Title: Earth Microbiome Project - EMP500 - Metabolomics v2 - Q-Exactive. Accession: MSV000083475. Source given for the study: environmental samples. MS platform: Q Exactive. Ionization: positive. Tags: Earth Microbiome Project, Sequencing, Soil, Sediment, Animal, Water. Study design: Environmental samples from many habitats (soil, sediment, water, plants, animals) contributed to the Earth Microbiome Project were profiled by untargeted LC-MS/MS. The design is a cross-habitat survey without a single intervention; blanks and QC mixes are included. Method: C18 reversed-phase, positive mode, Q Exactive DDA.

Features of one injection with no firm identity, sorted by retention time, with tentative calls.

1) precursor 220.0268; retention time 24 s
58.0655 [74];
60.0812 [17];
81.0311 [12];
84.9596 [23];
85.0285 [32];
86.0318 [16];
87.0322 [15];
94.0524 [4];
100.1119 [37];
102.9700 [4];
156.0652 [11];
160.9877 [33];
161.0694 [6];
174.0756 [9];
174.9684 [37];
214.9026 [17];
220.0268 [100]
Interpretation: Mass differences fit C2H7N to 174.9684. Fragments with one fitting formula: 156.0652 C7H10NO3+, 85.0285 C4H5O2+, 58.0655 C3H8N+. Commonly read as 85.0285 (the acylcarnitine marker), though other structures fit. Formula: undetermined. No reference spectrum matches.

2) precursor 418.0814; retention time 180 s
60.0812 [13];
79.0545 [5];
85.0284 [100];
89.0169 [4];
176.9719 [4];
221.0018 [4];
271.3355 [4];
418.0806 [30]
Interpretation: Fragments with one fitting formula: 85.0284 C4H5O2+, 79.0545 C6H7+, 60.0812 C3H10N+. Commonly read as 85.0284 (the acylcarnitine marker), though other structures fit. Formula: undetermined. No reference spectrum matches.

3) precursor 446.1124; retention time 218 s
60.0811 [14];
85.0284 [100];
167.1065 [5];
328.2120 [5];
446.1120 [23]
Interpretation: Fragments with one fitting formula: 85.0284 C4H5O2+, 60.0811 C3H10N+. Commonly read as 85.0284 (the acylcarnitine marker), though other structures fit. Formula candidates: C14H24NO15+ (84% of fragment height). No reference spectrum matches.
